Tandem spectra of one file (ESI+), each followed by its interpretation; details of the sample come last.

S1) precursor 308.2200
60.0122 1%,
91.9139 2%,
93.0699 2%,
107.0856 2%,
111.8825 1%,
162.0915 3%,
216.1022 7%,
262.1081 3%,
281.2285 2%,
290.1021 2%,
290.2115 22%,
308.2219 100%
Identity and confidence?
By mass alone: 107.0856 C8H11+, 93.0699 C7H9+. Retention 237 s.

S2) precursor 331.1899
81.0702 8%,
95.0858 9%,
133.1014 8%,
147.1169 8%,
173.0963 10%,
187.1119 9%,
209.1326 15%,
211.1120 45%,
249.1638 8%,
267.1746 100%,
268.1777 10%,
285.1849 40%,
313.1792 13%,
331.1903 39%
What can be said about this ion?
Tentatively 15-Hydroxy-7-oxodehydroabietic acid, CC(C)(O)c1ccc2c(c1)C(=O)CC1C(C)(C(=O)O)CCCC21C or a related isomer (C20H26O4, [M+H]+). Class: Prenol lipids. Retention 241 s.
Peak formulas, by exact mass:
  81.0702 C6H9+
  95.0858 C7H11+
  133.1014 C10H13+ (C10H14O4 lost)
  147.1169 C11H15+ (C9H12O4 lost)
  173.0963 C12H13O+ (C8H14O3 lost)
  187.1119 C13H15O+ (C7H12O3 lost)
  209.1326 C16H17+ (C4H10O4 lost)
  211.1120 C15H15O+ (C5H12O3 lost)
  249.1638 C19H21+ (CH6O4 lost)
  267.1746 C19H23O+ (CH2O2 + H2O lost)
  285.1849 C19H25O2+ (CH2O2 lost)
  313.1792 C20H25O3+ (H2O lost)
  331.1903 C20H27O4+ precursor
Chance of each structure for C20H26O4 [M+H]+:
  15-Hydroxy-7-oxodehydroabietic acid, CC(C)(O)c1ccc2c(c1)C(=O)CC1C(C)(C(=O)O)CCCC21C, p=0.24
  C=C(CO)c1ccc2c(c1)C(O)CC1C(C)(C(=O)O)CCCC21C, p=0.12
  other, p=0.64

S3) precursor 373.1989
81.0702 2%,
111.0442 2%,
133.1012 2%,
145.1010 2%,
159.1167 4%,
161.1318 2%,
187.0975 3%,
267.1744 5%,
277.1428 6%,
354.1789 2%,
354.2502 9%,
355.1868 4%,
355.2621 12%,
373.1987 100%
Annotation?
Ion C20H30NaO5+, likely [M+Na]+ of C20H30O5; structure open. This scan alone may not settle the call. Retention 241 s.
Peak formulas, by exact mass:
  81.0702 C6H9+
  111.0442 C6H7O2+
  133.1012 C10H13+
  145.1010 C11H13+
  159.1167 C12H15+
  161.1318 C12H17+
  187.0975 C9H15O4+ (C11H15NaO lost)
  267.1744 C19H23O+ (CH7NaO4 lost)
  277.1428 C16H21O4+ (C4H9NaO lost)
  373.1987 C20H30NaO5+ precursor
Chance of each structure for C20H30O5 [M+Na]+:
  kamebakaurin, C=C1C(=O)C23C(O)CC4C(C)(C)CCC(O)C4(CO)C2CCC1C3O, p=0.07
  Andrographolide, C=C1CCC2C(C)(CO)C(O)CCC2(C)C1CC=C1C(=O)OCC1O, p=0.04
  Isoscoparin H, C=C1C2CC(=O)C3C4(C)CCCC(C)(CO)C4CC(O)C3(C1O)C2O, p=0.03
  other, p=0.86

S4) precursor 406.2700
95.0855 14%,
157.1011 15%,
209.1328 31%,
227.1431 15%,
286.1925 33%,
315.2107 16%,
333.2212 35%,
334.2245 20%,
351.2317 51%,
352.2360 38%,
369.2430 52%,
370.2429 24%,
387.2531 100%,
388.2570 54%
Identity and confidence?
By mass alone: 157.1011 C12H13+, 95.0855 C7H11+. Retention 241 s.

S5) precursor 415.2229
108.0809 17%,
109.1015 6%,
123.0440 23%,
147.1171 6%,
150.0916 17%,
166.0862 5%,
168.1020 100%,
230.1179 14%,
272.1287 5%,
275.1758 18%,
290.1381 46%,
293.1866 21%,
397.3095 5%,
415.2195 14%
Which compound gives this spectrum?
Ion formula probably C23H31N2O5+. Retention 244 s.
Peak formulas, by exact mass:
  108.0809 C7H10N+
  109.1015 C8H13+
  123.0440 C7H7O2+
  147.1171 C11H15+
  150.0916 C9H12NO+
  166.0862 C9H12NO2+
  168.1020 C9H14NO2+
  230.1179 C14H16NO2+ (C9H15NO3 lost)
  272.1287 C16H18NO3+ (C7H13NO2 lost)
  275.1758 C16H23N2O2+ (C7H8O3 lost)
  290.1381 C16H20NO4+ (C7H11NO lost)
  293.1866 C16H25N2O3+ (C7H6O2 lost)
  415.2195 C23H31N2O5+ precursor

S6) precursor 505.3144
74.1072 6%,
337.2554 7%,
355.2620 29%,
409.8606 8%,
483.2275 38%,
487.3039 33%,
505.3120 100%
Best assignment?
Ion formula probably C27H46NaO7+. This scan alone may not settle the call. Retention 245 s.
Peak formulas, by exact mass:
  355.2620 C22H36NaO2+ (C5H10O5 lost)
  487.3039 C27H44NaO6+ (H2O lost)
  505.3120 C27H46NaO7+ precursor

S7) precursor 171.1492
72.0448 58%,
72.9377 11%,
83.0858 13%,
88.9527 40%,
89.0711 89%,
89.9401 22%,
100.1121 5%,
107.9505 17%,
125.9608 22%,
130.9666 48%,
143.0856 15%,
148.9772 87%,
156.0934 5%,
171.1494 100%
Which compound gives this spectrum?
[M+H]+ of C9H18N2O; best candidate, uncertain: 3-Cyclohexyl-1,1-dimethylurea, CN(C)C(=O)NC1CCCCC1. Retention 245 s.

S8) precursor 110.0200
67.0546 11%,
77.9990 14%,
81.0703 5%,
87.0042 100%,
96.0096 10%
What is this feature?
Reads as magnesium adduct ion (MgC2H4N3O+). This scan alone may not settle the call. Retention 245 s.

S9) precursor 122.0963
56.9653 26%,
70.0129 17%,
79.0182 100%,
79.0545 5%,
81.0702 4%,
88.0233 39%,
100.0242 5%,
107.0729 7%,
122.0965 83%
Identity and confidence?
Composition C8H12N+; not identified further. This scan alone may not settle the call. Some main peaks are unassigned, so the spectrum may be mixed. Retention 247 s.

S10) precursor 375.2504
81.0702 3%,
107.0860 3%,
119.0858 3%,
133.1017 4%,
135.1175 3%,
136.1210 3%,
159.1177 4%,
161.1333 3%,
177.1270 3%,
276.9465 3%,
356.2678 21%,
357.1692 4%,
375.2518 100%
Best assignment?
Ion formula probably C21H36NaO4+. This scan alone may not settle the call. Retention 247 s.

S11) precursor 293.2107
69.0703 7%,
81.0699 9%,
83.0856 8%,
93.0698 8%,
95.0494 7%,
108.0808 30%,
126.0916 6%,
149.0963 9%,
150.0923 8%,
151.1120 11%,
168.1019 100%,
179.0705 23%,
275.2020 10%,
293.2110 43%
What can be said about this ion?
Composition C18H29O3+; not identified further. Some main peaks are unassigned, so the spectrum may be mixed. Retention 248 s.

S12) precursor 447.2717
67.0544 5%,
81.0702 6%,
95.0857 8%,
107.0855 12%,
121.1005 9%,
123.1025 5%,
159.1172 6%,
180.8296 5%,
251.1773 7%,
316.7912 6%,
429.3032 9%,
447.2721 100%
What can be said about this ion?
Ion formula probably C24H40NaO6+. Retention 248 s.
Peak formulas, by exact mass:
  67.0544 C5H7+
  81.0702 C6H9+
  95.0857 C7H11+
  107.0855 C8H11+
  121.1005 C9H13+
  159.1172 C12H15+
  447.2721 C24H40NaO6+ precursor

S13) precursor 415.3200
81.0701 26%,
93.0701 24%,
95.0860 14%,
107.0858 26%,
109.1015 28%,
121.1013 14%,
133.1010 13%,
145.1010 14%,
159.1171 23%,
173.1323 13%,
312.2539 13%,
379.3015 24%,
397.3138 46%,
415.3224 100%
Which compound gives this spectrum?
Composition C27H43O3+; not identified further. Class: Steroids and steroid derivatives. Retention 250 s.
Peak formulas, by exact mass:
  81.0701 C6H9+
  93.0701 C7H9+
  95.0860 C7H11+
  107.0858 C8H11+
  109.1015 C8H13+
  121.1013 C9H13+
  133.1010 C10H13+
  145.1010 C11H13+
  159.1171 C12H15+
  173.1323 C13H17+
  379.3015 C27H39O+ (2 H2O lost)
  415.3224 C27H43O3+ precursor

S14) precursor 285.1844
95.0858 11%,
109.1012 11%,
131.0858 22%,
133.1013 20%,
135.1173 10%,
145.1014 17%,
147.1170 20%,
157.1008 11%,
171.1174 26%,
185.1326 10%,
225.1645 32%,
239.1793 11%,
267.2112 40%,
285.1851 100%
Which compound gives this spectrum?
Composition C19H25O2+; not identified further. Retention 250 s.
Peak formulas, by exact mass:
  95.0858 C7H11+ (C12H14O2 lost)
  109.1012 C8H13+ (C11H12O2 lost)
  131.0858 C10H11+ (C9H14O2 lost)
  133.1013 C10H13+ (C9H12O2 lost)
  135.1173 C10H15+ (C9H10O2 lost)
  145.1014 C11H13+ (C8H12O2 lost)
  147.1170 C11H15+ (C8H10O2 lost)
  157.1008 C12H13+ (C7H12O2 lost)
  171.1174 C13H15+ (C6H10O2 lost)
  185.1326 C14H17+ (C5H8O2 lost)
  225.1645 C17H21+ (C2H4O2 lost)
  239.1793 C18H23+ (CH2O2 lost)
  285.1851 C19H25O2+ precursor

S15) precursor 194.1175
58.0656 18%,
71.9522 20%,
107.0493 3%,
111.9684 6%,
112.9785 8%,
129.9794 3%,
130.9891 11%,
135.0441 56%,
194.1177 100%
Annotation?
Ion C11H16NO2+, likely [M]+ of C11H16NO2; structure open. Retention 250 s.
Peak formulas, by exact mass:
  58.0656 C3H8N+ (C8H8O2 lost)
  107.0493 C7H7O+ (C4H9NO lost)
  135.0441 C8H7O2+ (C3H9N lost)
  194.1177 C11H16NO2+ precursor
Chance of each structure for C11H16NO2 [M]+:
  (4-carboxyphenyl)methyl-trimethylazanium, C[N+](C)(C)Cc1ccc(C(=O)O)cc1, p=0.48
  (3-carboxyphenyl)methyl-trimethylazanium, C[N+](C)(C)Cc1cccc(C(=O)O)c1, p=0.03
  other, p=0.49

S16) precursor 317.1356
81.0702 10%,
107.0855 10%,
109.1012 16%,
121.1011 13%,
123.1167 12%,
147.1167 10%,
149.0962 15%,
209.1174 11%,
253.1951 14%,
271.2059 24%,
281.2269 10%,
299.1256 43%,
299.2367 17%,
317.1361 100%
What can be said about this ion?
Ion C16H22NaO5+, likely [M+Na]+ of C16H22O5; structure open. Retention 250 s.
Peak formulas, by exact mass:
  81.0702 C6H9+
  107.0855 C8H11+
  109.1012 C8H13+
  121.1011 C9H13+ (C7H9NaO5 lost)
  123.1167 C9H15+ (C7H7NaO5 lost)
  147.1167 C11H15+ (C5H7NaO5 lost)
  149.0962 C10H13O+ (C6H9NaO4 lost)
  209.1174 C12H17O3+ (C4H5NaO2 lost)
  299.1256 C16H20NaO4+ (H2O lost)
  317.1361 C16H22NaO5+ precursor

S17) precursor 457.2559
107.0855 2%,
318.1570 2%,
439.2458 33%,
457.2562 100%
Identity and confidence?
Ion formula probably C25H38NaO6+. Retention 251 s.
Peak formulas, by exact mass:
  107.0855 C8H11+
  439.2458 C25H36NaO5+ (H2O lost)
  457.2562 C25H38NaO6+ precursor

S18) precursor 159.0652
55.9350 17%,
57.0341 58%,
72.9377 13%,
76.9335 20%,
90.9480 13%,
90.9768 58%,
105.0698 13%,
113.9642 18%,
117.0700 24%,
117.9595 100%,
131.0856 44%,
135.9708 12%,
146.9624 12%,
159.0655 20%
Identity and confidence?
Ion formula probably C7H11O4+. This scan alone may not settle the call. Retention 252 s.

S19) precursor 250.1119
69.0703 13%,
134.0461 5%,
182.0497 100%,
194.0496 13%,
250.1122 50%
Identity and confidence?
[M+H]+ of C11H15N5S; best candidate, uncertain: N-(3-methylbut-2-enyl)-2-methylsulfanyl-7H-purin-6-amine, CSc1nc(NCC=C(C)C)c2[nH]cnc2n1. Retention 252 s.
Peak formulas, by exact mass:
  69.0703 C5H9+ (C6H7N5S lost)
  134.0461 C5H4N5+ (C6H12S lost)
  182.0497 C6H8N5S+ (C5H8 lost)
  194.0496 C7H8N5S+ (C4H8 lost)
  250.1122 C11H16N5S+ precursor
Chance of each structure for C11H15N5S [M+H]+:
  N-(3-methylbut-2-enyl)-2-methylsulfanyl-7H-purin-6-amine, CSc1nc(NCC=C(C)C)c2[nH]cnc2n1, p=0.62
  other, p=0.38

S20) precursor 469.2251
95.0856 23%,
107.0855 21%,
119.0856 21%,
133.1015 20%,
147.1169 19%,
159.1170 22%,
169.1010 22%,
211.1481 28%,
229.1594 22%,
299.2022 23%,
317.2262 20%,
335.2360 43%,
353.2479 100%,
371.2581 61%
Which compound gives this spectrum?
Ion formula probably C24H37O7S+. Retention 252 s.
Peak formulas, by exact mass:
  95.0856 C7H11+
  107.0855 C8H11+
  119.0856 C9H11+
  133.1015 C10H13+
  147.1169 C11H15+
  159.1170 C12H15+
  169.1010 C13H13+
  211.1481 C16H19+
  229.1594 C16H21O+
  299.2022 C20H27O2+ (C4H10O5S lost)
  371.2581 C24H35O3+ (H2O4S lost)
Chance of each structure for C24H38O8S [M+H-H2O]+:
  CC(CCC(=O)O)C1CCC2C3C(OS(=O)(=O)O)CC4CC(=O)CCC4(C)C3CC(O)C12C, p=0.48
  other, p=0.52

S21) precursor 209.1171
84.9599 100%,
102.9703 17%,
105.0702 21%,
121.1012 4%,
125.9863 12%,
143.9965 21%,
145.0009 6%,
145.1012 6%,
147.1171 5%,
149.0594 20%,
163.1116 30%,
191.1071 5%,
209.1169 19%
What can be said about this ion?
Composition C12H17O3+; not identified further. This scan alone may not settle the call. Some main peaks are unassigned, so the spectrum may be mixed. Retention 253 s.

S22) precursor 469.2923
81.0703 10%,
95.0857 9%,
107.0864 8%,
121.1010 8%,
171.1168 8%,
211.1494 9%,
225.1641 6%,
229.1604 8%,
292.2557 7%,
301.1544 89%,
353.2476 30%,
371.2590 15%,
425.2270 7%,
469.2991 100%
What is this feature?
By mass alone: 171.1168 C13H15+, 121.1010 C9H13+, 95.0857 C7H11+, 81.0703 C6H9+. Retention 254 s.

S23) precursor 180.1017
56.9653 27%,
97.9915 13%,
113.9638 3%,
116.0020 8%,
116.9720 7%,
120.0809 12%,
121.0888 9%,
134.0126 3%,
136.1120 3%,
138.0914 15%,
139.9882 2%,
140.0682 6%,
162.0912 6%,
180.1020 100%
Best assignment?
Composition C10H14NO2+; not identified further. Retention 256 s.

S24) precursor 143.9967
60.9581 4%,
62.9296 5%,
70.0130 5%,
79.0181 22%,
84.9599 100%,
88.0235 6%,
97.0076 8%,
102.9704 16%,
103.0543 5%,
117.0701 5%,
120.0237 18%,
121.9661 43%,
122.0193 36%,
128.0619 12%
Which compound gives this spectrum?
Likely inorganic or metal-containing ion. This scan alone may not settle the call. Retention 256 s.

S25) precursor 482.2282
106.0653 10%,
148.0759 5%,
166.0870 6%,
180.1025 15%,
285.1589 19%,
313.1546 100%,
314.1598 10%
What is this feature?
By mass alone: 166.0870 C9H12NO2+, 106.0653 C7H8N+. Retention 257 s.

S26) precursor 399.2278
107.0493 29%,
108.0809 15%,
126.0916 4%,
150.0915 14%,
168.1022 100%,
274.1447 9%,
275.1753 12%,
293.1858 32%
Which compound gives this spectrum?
Ion C23H31N2O4+, likely [M+H]+ of C23H30N2O4; structure open. Retention 258 s.
Peak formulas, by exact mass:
  107.0493 C7H7O+
  108.0809 C7H10N+
  126.0916 C7H12NO+
  150.0915 C9H12NO+
  168.1022 C9H14NO2+
  274.1447 C16H20NO3+ (C7H11NO lost)
  275.1753 C16H23N2O2+ (C7H8O2 lost)
  293.1858 C16H25N2O3+ (C7H6O lost)

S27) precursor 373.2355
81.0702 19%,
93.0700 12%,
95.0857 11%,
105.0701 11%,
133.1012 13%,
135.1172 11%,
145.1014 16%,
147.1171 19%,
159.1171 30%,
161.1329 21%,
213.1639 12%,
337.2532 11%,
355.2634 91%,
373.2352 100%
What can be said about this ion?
Ion formula probably C21H34NaO4+. Retention 260 s.
Peak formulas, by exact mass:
  81.0702 C6H9+
  93.0700 C7H9+
  95.0857 C7H11+
  105.0701 C8H9+
  133.1012 C10H13+
  135.1172 C10H15+
  145.1014 C11H13+
  147.1171 C11H15+
  159.1171 C12H15+
  161.1329 C12H17+
  213.1639 C16H21+ (C5H13NaO4 lost)
  373.2352 C21H34NaO4+ precursor
Chance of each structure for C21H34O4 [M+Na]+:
  Tetrahydrocorticosterone, CC12CC(O)C3C(CCC4CC(O)CCC43C)C1CCC2C(=O)CO, p=0.38
  other, p=0.62

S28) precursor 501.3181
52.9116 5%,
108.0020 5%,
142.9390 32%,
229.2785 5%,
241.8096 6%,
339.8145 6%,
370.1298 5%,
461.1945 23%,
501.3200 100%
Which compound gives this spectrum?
Ion formula probably C28H46NaO6+. This scan alone may not settle the call. Retention 261 s.

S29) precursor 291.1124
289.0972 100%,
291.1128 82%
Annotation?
Ion formula probably C18H15N2O2+. This scan alone may not settle the call. Retention 261 s.

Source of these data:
Species: Rattus norvegicus
Mass spectrometer: Q Exactive
Preparation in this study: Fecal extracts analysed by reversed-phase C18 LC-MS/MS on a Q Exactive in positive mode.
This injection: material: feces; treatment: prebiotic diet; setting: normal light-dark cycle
Study: ONR Primary - Rat - fecal
Keywords: ONR, Stool, metabolomics, sleep, GNPS
MassIVE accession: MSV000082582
